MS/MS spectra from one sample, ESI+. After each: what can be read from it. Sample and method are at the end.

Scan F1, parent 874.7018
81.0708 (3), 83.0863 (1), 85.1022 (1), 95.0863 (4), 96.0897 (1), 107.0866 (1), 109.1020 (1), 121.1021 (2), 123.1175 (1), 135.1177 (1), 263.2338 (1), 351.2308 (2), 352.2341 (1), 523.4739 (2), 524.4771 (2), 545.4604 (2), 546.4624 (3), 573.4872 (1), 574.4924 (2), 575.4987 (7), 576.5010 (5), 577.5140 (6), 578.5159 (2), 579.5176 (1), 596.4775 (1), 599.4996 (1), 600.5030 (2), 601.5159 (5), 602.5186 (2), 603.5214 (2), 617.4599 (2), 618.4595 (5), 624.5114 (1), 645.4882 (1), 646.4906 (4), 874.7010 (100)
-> The ion is C55H94NaO6+. The selected precursor is its M+1 isotope peak. RT 16.2 min. CE 25.

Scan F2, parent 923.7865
79.0552 (10, C6H7+), 81.0708 (34, C6H9+), 82.0743 (9), 83.0865 (14, C6H11+), 85.1021 (7, C6H13+), 91.0552 (10, C7H7+), 93.0708 (12, C7H9+), 95.0865 (31, C7H11+), 96.0899 (10), 97.1021 (9, C7H13+), 105.0708 (8, C8H9+), 107.0865 (9, C8H11+), 109.1020 (17, C8H13+), 110.1056 (7), 117.0708 (5, C9H9+), 119.0866 (7, C9H11+), 121.1019 (11, C9H13+), 122.1050 (5), 123.1176 (11, C9H15+), 131.0863 (10, C10H11+), 133.1020 (8, C10H13+), 135.1180 (9, C10H15+), 263.2394 (6, C18H31O+), 264.2417 (6), 294.2309 (6, C14H32NO5+), 311.2368 (5, C17H31N2O3+), 575.5049 (16, C32H67N2O6+), 576.5093 (68), 577.5123 (100, C39H65N2O+), 578.5154 (62), 624.5051 (10, C40H66NO4+), 625.5119 (16, C40H67NO4+•), 626.5189 (14, C40H68NO4+), 648.5109 (10, C38H68N2O6+•), 649.5130 (20, C42H67NO4+•), 650.5176 (18, C42H68NO4+)
-> Ion formula probably C58H103N2O6+. This scan alone may not settle the call. Confidence 0.77. RT 16.2 min. CE 25.

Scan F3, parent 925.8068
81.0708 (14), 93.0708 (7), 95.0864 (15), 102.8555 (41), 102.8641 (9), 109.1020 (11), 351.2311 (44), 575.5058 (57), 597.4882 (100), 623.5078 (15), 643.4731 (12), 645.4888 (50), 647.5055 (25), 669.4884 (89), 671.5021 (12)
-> Ion formula probably C59H106NO6+. The selected precursor is its M+1 isotope peak. The spectrum may be mixed. RT 16.2 min. CE 25.

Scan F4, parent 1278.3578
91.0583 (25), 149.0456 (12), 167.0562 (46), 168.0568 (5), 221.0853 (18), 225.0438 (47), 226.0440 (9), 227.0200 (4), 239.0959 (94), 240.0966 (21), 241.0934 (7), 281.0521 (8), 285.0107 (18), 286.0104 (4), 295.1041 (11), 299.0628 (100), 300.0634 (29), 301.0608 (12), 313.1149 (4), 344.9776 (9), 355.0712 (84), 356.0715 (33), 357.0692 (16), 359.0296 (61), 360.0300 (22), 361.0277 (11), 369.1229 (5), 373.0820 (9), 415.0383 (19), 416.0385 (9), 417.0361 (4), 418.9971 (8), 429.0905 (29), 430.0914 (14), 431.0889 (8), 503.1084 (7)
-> Likely siloxane background ion. Confidence 0.95. RT 16.2 min. CE 25.

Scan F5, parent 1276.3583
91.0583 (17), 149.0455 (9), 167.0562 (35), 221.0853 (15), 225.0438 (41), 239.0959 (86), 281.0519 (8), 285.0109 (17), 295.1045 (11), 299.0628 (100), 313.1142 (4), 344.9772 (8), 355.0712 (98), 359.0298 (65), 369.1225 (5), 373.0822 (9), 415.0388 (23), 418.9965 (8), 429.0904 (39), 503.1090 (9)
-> Likely siloxane background ion. Confidence 0.95. RT 16.2 min. CE 25.

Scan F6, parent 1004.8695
85.1021 (7, C6H13+), 102.1286 (100, C6H16N+)
-> Ion formula probably C65H114NO6+. Confidence 0.75. RT 16.2 min. CE 25.

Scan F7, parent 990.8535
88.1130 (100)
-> Ion formula probably C64H112NO6+. Likely class: Glycerolipids. This scan alone may not settle the call. Confidence 0.82. RT 16.2 min. CE 25.

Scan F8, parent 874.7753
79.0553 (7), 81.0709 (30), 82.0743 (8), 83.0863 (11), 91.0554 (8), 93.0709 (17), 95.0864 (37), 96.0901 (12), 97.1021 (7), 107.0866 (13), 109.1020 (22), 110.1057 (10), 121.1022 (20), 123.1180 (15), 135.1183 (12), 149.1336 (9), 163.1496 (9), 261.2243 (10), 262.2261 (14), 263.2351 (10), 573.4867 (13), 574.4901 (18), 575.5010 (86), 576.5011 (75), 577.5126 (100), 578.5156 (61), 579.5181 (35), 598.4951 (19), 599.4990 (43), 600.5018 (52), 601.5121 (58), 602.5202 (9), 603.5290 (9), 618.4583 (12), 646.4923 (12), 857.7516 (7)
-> By mass alone: 163.1496 C12H19+, 149.1336 C11H17+, 135.1183 C10H15+, 123.1180 C9H15+, 121.1022 C9H13+, 109.1020 C8H13+, 107.0866 C8H11+, 97.1021 C7H13+, 95.0864 C7H11+, 93.0709 C7H9+, 91.0554 C7H7+, 83.0863 C6H11+, 81.0709 C6H9+, 79.0553 C6H7+. RT 16.2 min. CE 25.

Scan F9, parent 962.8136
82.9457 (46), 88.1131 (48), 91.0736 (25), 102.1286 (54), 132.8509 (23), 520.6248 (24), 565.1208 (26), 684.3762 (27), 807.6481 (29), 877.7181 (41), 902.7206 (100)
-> Ion formula probably C62H106NO6+. The selected precursor is its M+2 isotope peak. RT 16.2 min. CE 25.

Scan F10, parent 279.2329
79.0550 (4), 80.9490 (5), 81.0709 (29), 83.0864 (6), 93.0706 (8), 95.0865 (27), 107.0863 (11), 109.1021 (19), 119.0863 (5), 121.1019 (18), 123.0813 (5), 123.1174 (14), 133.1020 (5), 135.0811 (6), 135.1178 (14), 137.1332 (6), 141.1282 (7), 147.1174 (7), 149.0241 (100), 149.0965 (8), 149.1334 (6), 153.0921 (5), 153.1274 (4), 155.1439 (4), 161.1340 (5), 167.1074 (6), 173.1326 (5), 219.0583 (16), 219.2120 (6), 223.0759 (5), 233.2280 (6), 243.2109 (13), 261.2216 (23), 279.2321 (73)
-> The ion is C18H31O2+. RT 16.2 min. CE 25.

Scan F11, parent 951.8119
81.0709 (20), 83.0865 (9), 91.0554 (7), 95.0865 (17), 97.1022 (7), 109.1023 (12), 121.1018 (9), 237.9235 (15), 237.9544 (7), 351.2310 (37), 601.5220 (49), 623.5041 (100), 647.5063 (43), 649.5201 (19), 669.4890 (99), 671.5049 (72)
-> By mass alone: 121.1018 C9H13+, 109.1023 C8H13+, 97.1022 C7H13+, 95.0865 C7H11+, 91.0554 C7H7+, 83.0865 C6H11+, 81.0709 C6H9+. The spectrum may be mixed. RT 16.3 min. CE 25.

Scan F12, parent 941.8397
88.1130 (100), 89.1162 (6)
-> Ion formula probably C60H110NO6+. The selected precursor is its M+1 isotope peak. Confidence 0.82. The spectrum may be mixed. RT 16.3 min. CE 25.

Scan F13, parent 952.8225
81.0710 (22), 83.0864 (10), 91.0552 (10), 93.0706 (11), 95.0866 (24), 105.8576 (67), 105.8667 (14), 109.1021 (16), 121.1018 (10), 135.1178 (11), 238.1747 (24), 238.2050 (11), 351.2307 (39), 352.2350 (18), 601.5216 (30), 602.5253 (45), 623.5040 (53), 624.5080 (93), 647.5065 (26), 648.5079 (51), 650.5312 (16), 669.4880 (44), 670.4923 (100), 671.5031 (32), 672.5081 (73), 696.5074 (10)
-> By mass alone: 135.1178 C10H15+, 121.1018 C9H13+, 109.1021 C8H13+, 95.0866 C7H11+, 93.0706 C7H9+, 91.0552 C7H7+, 83.0864 C6H11+, 81.0710 C6H9+. The spectrum may be mixed. RT 16.3 min. CE 25.

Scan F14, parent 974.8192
79.0553 (23, C6H7+), 81.0709 (57, C6H9+), 83.0863 (17, C6H11+), 91.0553 (34, C7H7+), 93.0707 (31, C7H9+), 95.0866 (51, C7H11+), 97.1018 (12, C7H13+), 105.0712 (21, C8H9+), 107.0869 (27, C8H11+), 109.1020 (25, C8H13+), 117.0708 (12, C9H9+), 119.0859 (22, C9H11+), 121.1018 (36, C9H13+), 122.0821 (38), 123.1173 (11, C9H15+), 131.0862 (22, C10H11+), 133.1019 (21, C10H13+), 135.1173 (26, C10H15+), 145.1016 (12, C11H13+), 147.1174 (18, C11H15+), 159.1175 (12, C12H15+), 161.1334 (14, C12H17+), 163.1481 (11), 203.1804 (13, C15H23+), 339.2895 (11), 626.5244 (14), 627.5373 (40), 628.5422 (100), 629.5450 (72, C40H71NO4+•), 649.5165 (14), 650.5196 (17, C42H68NO4+), 651.5269 (17, C42H69NO4+•), 652.5396 (13), 653.5425 (14, C42H71NO4+•), 674.5237 (18), 675.5276 (15, C44H69NO4+•)
-> The ion is C63H108NO6+. Likely class: Glycerolipids. Confidence 0.92. RT 16.3 min. CE 25.

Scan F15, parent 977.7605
79.0552 (1, C6H7+), 81.0708 (1, C6H9+), 83.0865 (1, C6H11+), 91.0553 (1, C7H7+), 93.0709 (1, C7H9+), 95.0865 (1, C7H11+), 97.1021 (1, C7H13+), 107.0866 (1, C8H11+), 109.1020 (1, C8H13+), 119.0866 (1, C9H11+), 123.1176 (1, C9H15+), 135.1184 (1, C10H15+), 351.2314 (2, C22H32NaO2+), 627.5366 (3, C39H72NaO4+), 647.5048 (2, C41H68NaO4+), 649.5213 (8, C41H70NaO4+), 669.4856 (2), 671.5053 (5, C43H68NaO4+), 673.5228 (2), 675.5411 (1, C45H71O4+), 695.5048 (5, C45H68NaO4+), 697.5227 (1), 977.7608 (100, precursor)
-> Ion formula probably C63H102NaO6+. RT 16.3 min. CE 25.

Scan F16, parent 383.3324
81.0709 (3, C6H9+), 95.0862 (1, C7H11+), 107.0500 (1, C7H7O+), 109.1019 (1, C8H13+), 157.1016 (1, C12H13+), 247.2431 (1), 365.3215 (1), 383.3323 (100, precursor)
-> Tentatively 3,5-cholestadien-7-one, CC(C)CCCC(C)C1CCC2C3C(=O)C=C4C=CCCC4(C)C3CCC12C (C27H42O, [M+H]+). Likely class: Steroids and steroid derivatives. Confidence 0.51. RT 16.3 min. CE 25.
Candidates, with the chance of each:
  3,5-cholestadien-7-one, CC(C)CCCC(C)C1CCC2C3C(=O)C=C4C=CCCC4(C)C3CCC12C as [M+H]+ 0.51
  CC(C)CCCC(C)C1CCC2C3=CC=C4CC(=O)CCC4(C)C3CCC21C as [M+H]+ 0.13
  7-Oxocholesterol, CC(C)CCCC(C)C1CCC2C3C(=O)C=C4CC(O)CCC4(C)C3CCC12C as [M+H-H2O]+ 0.04
  CC(C)CCCC(C)C1CCC2C3C(C=O)=C4C=CCCC4(C)C3CCC12C as [M+H]+ 0.04
  something else 0.28

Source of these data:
Sample origin: Mus musculus
Acquired on: Thermo Q Exactive Plus Orbitrap
Material: liver
Treatment: normal diet
Method: positive mode, reversed phase C18
Time: 16 weeks
Genotype: LBP overexpression knock-in (LBP KI/KI)
Sample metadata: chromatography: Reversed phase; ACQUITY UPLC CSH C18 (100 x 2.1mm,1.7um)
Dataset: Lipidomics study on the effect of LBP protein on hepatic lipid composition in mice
